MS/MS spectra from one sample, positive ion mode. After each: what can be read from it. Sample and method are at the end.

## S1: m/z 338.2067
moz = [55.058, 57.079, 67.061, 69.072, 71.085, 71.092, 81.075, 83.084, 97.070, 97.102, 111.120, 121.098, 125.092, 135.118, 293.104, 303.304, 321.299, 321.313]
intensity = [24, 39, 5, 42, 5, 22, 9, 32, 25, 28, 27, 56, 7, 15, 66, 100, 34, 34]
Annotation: Fragments with one fitting formula: 97.102 C7H13+, 71.085 C5H11+. RT = 34.3 min

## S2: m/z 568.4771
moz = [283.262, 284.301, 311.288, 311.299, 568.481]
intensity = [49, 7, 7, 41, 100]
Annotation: Tentative composition C30H66NO8+. The call may need more than this one scan. RT = 34.3 min

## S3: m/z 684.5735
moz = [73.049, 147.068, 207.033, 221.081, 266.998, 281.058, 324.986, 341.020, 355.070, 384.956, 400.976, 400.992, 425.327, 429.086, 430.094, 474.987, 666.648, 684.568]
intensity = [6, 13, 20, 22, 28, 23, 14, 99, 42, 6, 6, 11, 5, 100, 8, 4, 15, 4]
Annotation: Likely siloxane background ion. RT = 34.3 min

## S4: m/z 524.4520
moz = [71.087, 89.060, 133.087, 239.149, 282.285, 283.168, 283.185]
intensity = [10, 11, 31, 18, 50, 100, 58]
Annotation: Tentative composition C28H62NO7+. A better scan would help confirm this. RT = 34.0 min

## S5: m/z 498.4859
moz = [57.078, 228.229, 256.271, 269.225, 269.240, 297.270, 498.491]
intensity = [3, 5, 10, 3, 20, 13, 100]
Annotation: Tentative composition C31H64NO3+. A better scan would help confirm this. RT = 34.1 min

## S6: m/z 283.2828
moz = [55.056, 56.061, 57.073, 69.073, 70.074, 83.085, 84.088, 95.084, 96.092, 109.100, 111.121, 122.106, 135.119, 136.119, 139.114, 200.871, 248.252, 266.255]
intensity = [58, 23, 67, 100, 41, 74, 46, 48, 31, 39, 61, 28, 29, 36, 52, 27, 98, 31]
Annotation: Tentative composition C18H36NO+. The selected precursor is its M+1 isotope peak. RT = 33.7 min

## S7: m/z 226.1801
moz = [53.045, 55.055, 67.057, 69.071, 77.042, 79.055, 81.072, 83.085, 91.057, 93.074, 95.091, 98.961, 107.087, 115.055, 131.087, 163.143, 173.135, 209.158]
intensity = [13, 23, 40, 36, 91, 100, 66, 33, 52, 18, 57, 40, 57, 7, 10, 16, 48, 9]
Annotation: Tentative composition C13H24NO2+. Much of the strong signal is not assigned to this ion. RT = 34.2 min

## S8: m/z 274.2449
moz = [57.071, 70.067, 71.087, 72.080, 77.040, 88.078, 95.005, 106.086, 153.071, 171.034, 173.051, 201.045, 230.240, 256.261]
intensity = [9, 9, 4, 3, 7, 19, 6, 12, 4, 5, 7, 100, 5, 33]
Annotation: Fragments with one fitting formula: 57.071 C4H9+. RT = 34.3 min

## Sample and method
Source given for the study: vinegar
Acquired on: Agilent 5977B,  TripleTOF5600
Material: commercial vinegar
Study: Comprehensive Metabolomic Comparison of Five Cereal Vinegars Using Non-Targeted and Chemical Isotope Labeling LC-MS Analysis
